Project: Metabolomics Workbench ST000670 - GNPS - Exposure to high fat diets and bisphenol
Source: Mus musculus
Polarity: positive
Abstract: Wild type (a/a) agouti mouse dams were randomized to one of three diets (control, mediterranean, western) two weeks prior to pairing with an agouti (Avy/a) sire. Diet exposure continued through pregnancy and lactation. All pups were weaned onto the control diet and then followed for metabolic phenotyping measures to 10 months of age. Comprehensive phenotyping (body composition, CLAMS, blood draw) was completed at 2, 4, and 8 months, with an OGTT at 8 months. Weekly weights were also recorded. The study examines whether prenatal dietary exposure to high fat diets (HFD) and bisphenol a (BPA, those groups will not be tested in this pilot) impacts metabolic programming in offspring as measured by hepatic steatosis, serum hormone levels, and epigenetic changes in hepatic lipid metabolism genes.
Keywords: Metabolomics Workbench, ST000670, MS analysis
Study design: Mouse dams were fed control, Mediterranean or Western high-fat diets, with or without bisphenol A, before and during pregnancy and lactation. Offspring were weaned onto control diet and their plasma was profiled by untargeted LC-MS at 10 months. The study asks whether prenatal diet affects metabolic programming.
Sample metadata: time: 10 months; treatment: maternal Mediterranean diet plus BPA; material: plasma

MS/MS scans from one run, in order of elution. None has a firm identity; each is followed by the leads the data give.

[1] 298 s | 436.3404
main peaks (above 20% of base peak) at m/z 149.0233 [C8H5O3+],391.2852 [C24H39O4+ loss of C2H7N],413.2665,419.3153 [C26H43O4+ loss of NH3],423.3474,436.3431 [C26H46NO4+ precursor].
other peaks (below 20%) at m/z 167.0338 [C8H7O4+],177.0898,279.1592 [C16H23O4+],355.2984 [C25H39O+ loss of CH7NO3].
Call: Tentatively Diisononyl phthalate, CC(C)CCCCCCOC(=O)c1ccccc1C(=O)OCCCCCCC(C)C or a related isomer (C26H42O4, [M+NH4]+). Class: Benzene and substituted derivatives. Confidence 0.58.
Chance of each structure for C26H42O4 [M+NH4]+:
- Diisononyl phthalate, CC(C)CCCCCCOC(=O)c1ccccc1C(=O)OCCCCCCC(C)C (28%)
- Dinonyl phthalate, CCCCCCCCCOC(=O)c1ccccc1C(=O)OCCCCCCCCC (11%)
- Octyl decyl phthalate, CCCCCCCCCCOC(=O)c1ccccc1C(=O)OCCCCCCCC (8%)
- 2-octadecoxycarbonylbenzoic acid, CCCCCCCCCCCCCCCCCCOC(=O)c1ccccc1C(=O)O (8%)
- none of these (45%)

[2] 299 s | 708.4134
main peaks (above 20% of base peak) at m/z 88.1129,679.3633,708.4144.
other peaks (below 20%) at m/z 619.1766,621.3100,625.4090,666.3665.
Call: Precursor loses C3H6 to 666.3665. Low-mass fragments fit 88.1129 C5H14N+.

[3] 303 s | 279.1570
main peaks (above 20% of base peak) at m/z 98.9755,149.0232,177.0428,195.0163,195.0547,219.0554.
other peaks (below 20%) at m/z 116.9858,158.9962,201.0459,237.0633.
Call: Likely formula C16H22O4 ([M+H]+, ion C16H23O4+). Some main peaks are unassigned, so the spectrum may be mixed.

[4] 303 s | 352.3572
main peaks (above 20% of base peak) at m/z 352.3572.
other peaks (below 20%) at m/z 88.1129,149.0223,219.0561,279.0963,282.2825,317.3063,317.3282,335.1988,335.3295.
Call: Best ion formula, uncertain: C23H46NO+. This scan alone may not settle the call.

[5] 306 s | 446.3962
main peaks (above 20% of base peak) at m/z 383.3299 [C27H43O+ loss of C2H9NO],428.3883 [C29H50NO+ loss of H2O],446.3987 [C29H52NO2+ precursor].
other peaks (below 20%) at m/z 139.0747 [C8H11O2+],164.1060 [C10H14NO+],165.0901,202.1223,290.2936,308.3026,418.3741.
Call: Best ion formula, uncertain: C29H52NO2+. Confidence 0.73.
Chance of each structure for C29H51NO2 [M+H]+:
- Cc1c(C)c2c(c(C)c1NO)CCC(C)(CCCC(C)CCCC(C)CCCC(C)C)O2 (10%)
- Cc1c(N)c(C)c2c(c1CO)OC(C)(CCCC(C)CCCC(C)CCCC(C)C)CC2 (in silico) (4%)
- none of these (86%)

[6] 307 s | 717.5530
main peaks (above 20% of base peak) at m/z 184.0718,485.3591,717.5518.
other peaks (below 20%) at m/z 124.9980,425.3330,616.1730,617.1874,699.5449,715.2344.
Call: Likely formula C39H77N2O7P ([M+H]+, ion C39H78N2O7P+).

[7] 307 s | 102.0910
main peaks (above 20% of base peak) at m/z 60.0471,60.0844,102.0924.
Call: Best ion formula, uncertain: C5H12NO+.

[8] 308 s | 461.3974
main peaks (above 20% of base peak) at m/z 413.2655,429.3715 [C29H49O2+ loss of CH4O],461.3976 [C30H53O3+ precursor].
other peaks (below 20%) at m/z 131.0858 [C10H11+],137.0958 [C9H13O+],149.0958 [C10H13O+],177.0906 [C11H13O2+],401.3804 [C28H49O+ loss of C2H4O2],411.3569,449.3375.
Call: Best ion formula, uncertain: C30H53O3+. This scan alone may not settle the call. Confidence 0.73.
Chance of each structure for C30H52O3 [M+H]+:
- COC(C)(CCCC(C)CCCC(C)CCCC(C)C)CCC1=C(C)C(=O)C(C)=C(C)C1=O (7%)
- Schleicherastatin 1, CCC(CC(O)C(C)C1CCC2C3C(OC)C=C4CC(O)CCC4(C)C3CCC12C)C(C)C (6%)
- COCc1c(C)c(C)c(O)c2c1OC(C)(CCCC(C)CCCC(C)CCCC(C)C)CC2 (5%)
- none of these (82%)

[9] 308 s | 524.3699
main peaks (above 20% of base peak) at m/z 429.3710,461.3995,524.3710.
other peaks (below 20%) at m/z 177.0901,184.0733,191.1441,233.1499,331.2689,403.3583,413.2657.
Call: The ion is C26H55NO7P+.

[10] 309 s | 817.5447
main peaks (above 20% of base peak) at m/z 632.3350 [C36H46N3O7+],688.3945 [C40H54N3O7+],711.4996,817.5475 [C48H73N4O7+ precursor].
other peaks (below 20%) at m/z 163.1118 [C11H15O+],219.1739 [C15H23O+],576.2717 [C32H38N3O7+],675.5457,744.4593 [C44H62N3O7+ loss of C4H11N],800.5224 [C48H70N3O7+ loss of NH3].
Call: Best ion formula, uncertain: C48H73N4O7+. This scan alone may not settle the call. Confidence 0.58.

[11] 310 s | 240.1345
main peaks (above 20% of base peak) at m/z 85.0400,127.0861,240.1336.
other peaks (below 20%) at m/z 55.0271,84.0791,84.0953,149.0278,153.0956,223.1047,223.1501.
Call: Candidate ion formulas, none certain: C11H18N3O3+ (score 0.81, explains 50%). Top candidate: [M+H]+ of C11H17N3O3. Under C11H18N3O3+: fragments: 127.0861 C6H11N2O+, 85.0400 C3H5N2O+.

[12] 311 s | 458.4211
main peaks (above 20% of base peak) at m/z 458.4205 [C27H56NO4+ precursor].
other peaks (below 20%) at m/z 149.0229,156.1377 [C9H18NO+],167.0334,174.1489 [C9H20NO2+],279.1604,325.3102 [C21H41O2+],391.2842,433.3317,436.3409.
Call: Likely formula C27H55NO4 ([M+H]+, ion C27H56NO4+). Class: Fatty Acyls. Confidence 0.72.

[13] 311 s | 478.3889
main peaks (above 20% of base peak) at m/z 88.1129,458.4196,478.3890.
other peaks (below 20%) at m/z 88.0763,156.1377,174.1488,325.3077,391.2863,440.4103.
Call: Best ion formula, uncertain: C29H52NO4+. This scan alone may not settle the call. Some main peaks are unassigned, so the spectrum may be mixed.

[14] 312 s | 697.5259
main peaks (above 20% of base peak) at m/z 638.4512 [C34H66NNaO6P+ loss of C3H9N],697.5263 [C37H75N2NaO6P+ precursor].
other peaks (below 20%) at m/z 146.9815,514.4592,590.4511,608.4641,619.1850,656.1695,679.3635.
Call: Likely formula C37H75N2O6P ([M+Na]+, ion C37H75N2NaO6P+). Confidence 0.97.

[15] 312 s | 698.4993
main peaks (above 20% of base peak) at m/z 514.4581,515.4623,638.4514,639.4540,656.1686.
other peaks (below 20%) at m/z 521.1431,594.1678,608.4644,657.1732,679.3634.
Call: Candidate ion formulas, none certain: C42H68NO7+ (score 0.34, explains 66%).

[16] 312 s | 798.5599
main peaks (above 20% of base peak) at m/z 184.0732 [C5H15NO4P+],391.2835 [C24H39O4+],698.5283 [C43H73NO4P+],780.5516 [C44H79NO8P+ loss of H2O],798.5607 [C44H81NO9P+ precursor].
other peaks (below 20%) at m/z 515.4633,638.4512,639.4567 [C33H68O9P+],656.1685,697.5247.
Call: Likely the lipid PC 36:4;O (C44H80NO9P, [M+H]+). This scan alone may not settle the call. Confidence 0.71.

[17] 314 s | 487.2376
main peaks (above 20% of base peak) at m/z 393.3340,417.1591 [C19H31O6P2+ loss of C5H10],487.2376 [C24H41O6P2+ precursor].
other peaks (below 20%) at m/z 147.0211 [C5H8O3P+],149.0242 [C8H5O3+],150.0280,165.0306,361.0975 [C15H23O6P2+],393.2923,445.3680.
Call: Likely formula C24H40O6P2 ([M+H]+, ion C24H41O6P2+). Confidence 0.73.
Chance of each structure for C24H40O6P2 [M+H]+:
- CC(C)(C)COP1OCC2(CO1)COP(Oc1ccc(C(C)(C)C)cc1C(C)(C)C)OC2 (in silico) (20%)
- none of these (80%)

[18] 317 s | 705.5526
main peaks (above 20% of base peak) at m/z 184.0735 [C5H15NO4P+],701.5601,705.5555 [C38H78N2O7P+ precursor].
other peaks (below 20%) at m/z 219.1748,632.3359,687.5474.
Call: Likely formula C38H77N2O7P ([M+H]+, ion C38H78N2O7P+). Confidence 0.79.

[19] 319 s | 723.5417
main peaks (above 20% of base peak) at m/z 664.4684 [C36H68NNaO6P+ loss of C3H9N],723.5412 [C39H77N2NaO6P+ precursor].
other peaks (below 20%) at m/z 184.0743,540.4756,616.1775,675.5447,721.2349.
Call: Tentatively the lipid SM 34:2;O2 (C39H77N2O6P, [M+Na]+). Confidence 0.56.

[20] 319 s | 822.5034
main peaks (above 20% of base peak) at m/z 822.5028 [C48H69N3NaO7+ precursor].
other peaks (below 20%) at m/z 217.1587 [C15H21O+],219.1744 [C15H23O+],346.1755,564.3420,586.3235 [C33H45N3NaO5+],632.3302,688.3951,782.5094,817.5422.
Call: Best ion formula, uncertain: C48H69N3NaO7+. Confidence 0.61.
Chance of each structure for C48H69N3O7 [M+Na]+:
- CC(C)(C)c1cc(Cn2c(=O)n(Cc3cc(C(C)(C)C)c(O)c(C(C)(C)C)c3)c(=O)n(C(O)c3cc(C(C)(C)C)c(O)c(C(C)(C)C)c3)c2=O)cc(C(C)(C)C)c1O (in silico) (5%)
- CC(C)(C)c1cc(Cn2c(=O)n(Cc3cc(C(C)(C)C)c(O)c(C(C)(C)C)c3)c(=O)n(Cc3cc(C(C)(C)C)c(O)c(C(C)(C)CO)c3)c2=O)cc(C(C)(C)C)c1O (in silico) (5%)
- CC(C)(C)c1cc(Cn2c(=O)n(Cc3cc(C(C)(C)C)c(O)c(C(C)(C)C)c3)c(=O)n(Cc3cc(C(C)(C)C)c(O)c(C(C)(C)C)c3O)c2=O)cc(C(C)(C)C)c1O (in silico) (3%)
- none of these (87%)

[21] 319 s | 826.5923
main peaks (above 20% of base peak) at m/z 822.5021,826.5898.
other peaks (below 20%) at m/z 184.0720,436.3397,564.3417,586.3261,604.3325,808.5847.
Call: Best ion formula, uncertain: C46H85NO9P+. This scan alone may not settle the call. Some main peaks are unassigned, so the spectrum may be mixed.

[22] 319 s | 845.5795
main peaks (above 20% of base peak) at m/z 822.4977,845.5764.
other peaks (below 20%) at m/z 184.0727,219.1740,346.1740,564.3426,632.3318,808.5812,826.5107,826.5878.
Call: Best ion formula, uncertain: C48H82N2O8P+. This scan alone may not settle the call.

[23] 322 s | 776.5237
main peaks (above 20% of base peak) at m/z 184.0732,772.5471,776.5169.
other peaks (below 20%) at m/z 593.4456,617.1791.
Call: Best ion formula, uncertain: C44H75NO8P+. This scan alone may not settle the call.

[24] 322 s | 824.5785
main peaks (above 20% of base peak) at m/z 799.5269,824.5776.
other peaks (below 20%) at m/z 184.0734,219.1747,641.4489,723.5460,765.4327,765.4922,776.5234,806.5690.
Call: Best ion formula, uncertain: C46H83NO9P+. This scan alone may not settle the call.

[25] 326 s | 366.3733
main peaks (above 20% of base peak) at m/z 366.3735 [C24H48NO+ precursor].
other peaks (below 20%) at m/z 69.0714,83.0878,97.1013 [C7H13+],121.1015 [C9H13+],135.1162 [C10H15+],331.3348 [C24H43+ loss of H2O + NH3],340.3585 [C22H46NO+ loss of C2H2],349.3468 [C24H45O+ loss of NH3],362.3437.
Call: Tentatively the lipid FA 24:1 amide (C24H47NO, [M+H]+). Confidence 0.59.

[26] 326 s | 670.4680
main peaks (above 20% of base peak) at m/z 119.0857 [C9H11+],621.3458,653.4417 [C40H61O7+ loss of NH3],670.4670 [C40H64NO7+ precursor].
other peaks (below 20%) at m/z 385.2940,519.3677,666.3689.
Call: Likely formula C40H60O7 ([M+NH4]+, ion C40H64NO7+). Confidence 0.77.
Chance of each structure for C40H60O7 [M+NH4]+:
- CCCCCCCCCCCCCCCCCC(=O)OCC(O)C1OC(c2ccc(C)cc2)OC2COC(c3ccc(C)cc3)OC21 (30%)
- CCCCCCCCCCCCCCCCCC(=O)OCC(O)C1OC(c2ccc(C)c(C)c2)OC2COC(c3ccccc3)OC21 (in silico) (3%)
- CCCCCCCCCCCCCCCC(=O)OCC(O)C1OC(c2ccc(CC)cc2)OC2COC(c3ccc(CC)cc3)OC21 (in silico) (3%)
- none of these (64%)

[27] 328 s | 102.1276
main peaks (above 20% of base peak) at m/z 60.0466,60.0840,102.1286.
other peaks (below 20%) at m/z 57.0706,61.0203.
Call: Best ion formula, uncertain: C6H16N+.

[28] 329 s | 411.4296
main peaks (above 20% of base peak) at m/z 352.3576 [C23H46NO+ loss of C3H9N],388.3565.
other peaks (below 20%) at m/z 310.1525,371.3141,411.4307 [C26H55N2O+ precursor].
Call: Best ion formula, uncertain: C26H55N2O+. This scan alone may not settle the call. Confidence 0.71.
Chance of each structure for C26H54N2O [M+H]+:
- N-[2-(dimethylamino)ethyl]docosanamide, CCCCCCCCCCCCCCCCCCCCCC(=O)NCCN(C)C (18%)
- N-[3-(dimethylamino)propyl]henicosanamide, CCCCCCCCCCCCCCCCCCCCC(=O)NCCCN(C)C (4%)
- none of these (78%)

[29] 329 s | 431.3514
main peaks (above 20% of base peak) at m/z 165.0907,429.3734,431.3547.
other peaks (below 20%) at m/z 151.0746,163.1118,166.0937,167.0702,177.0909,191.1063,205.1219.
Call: Best ion formula, uncertain: C28H47O3+. This scan alone may not settle the call.

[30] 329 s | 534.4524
main peaks (above 20% of base peak) at m/z 88.1133 [C5H14N+],429.3741 [C29H49O2+],469.3645,492.4066 [C30H54NO4+ loss of C3H6],492.4402 [C31H58NO3+ loss of C2H2O].
other peaks (below 20%) at m/z 165.0938,431.3543 [C28H47O3+],447.3472 [C28H47O4+ loss of C5H13N],475.3010,534.4489 [C33H60NO4+ precursor].
Call: Best ion formula, uncertain: C33H60NO4+. Confidence 0.73.
Chance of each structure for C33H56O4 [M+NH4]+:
- CCCC(=O)OC1Cc2c(C)c(O)c(C)c(C)c2OC1(C)CCCC(C)CCCC(C)CCCC(C)C (9%)
- Cc1c(C)c2c(c(C)c1O)CC(OC(=O)C(C)C)C(C)(CCCC(C)CCCC(C)CCCC(C)C)O2 (4%)
- none of these (87%)

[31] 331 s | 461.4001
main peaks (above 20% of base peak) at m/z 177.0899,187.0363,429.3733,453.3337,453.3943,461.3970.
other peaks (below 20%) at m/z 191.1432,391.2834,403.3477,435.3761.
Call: The ion is C30H53O3+. This scan alone may not settle the call. Some main peaks are unassigned, so the spectrum may be mixed.

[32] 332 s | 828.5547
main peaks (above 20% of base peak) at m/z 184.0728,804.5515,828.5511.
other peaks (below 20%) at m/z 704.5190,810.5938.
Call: Best ion formula, uncertain: C48H79NO8P+.

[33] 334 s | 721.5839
main peaks (above 20% of base peak) at m/z 184.0736 [C5H15NO4P+],721.5837 [C39H82N2O7P+ precursor].
other peaks (below 20%) at m/z 185.0771,521.1365,594.1692,616.1764,617.1757,656.1683,698.1813.
Call: Likely formula C39H81N2O7P ([M+H]+, ion C39H82N2O7P+). This scan alone may not settle the call. Confidence 0.79.

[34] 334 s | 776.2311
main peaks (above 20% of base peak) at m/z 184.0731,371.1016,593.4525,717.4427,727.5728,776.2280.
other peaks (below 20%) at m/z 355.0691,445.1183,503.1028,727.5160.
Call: Reads as siloxane background ion. This scan alone may not settle the call. Confidence 0.93.
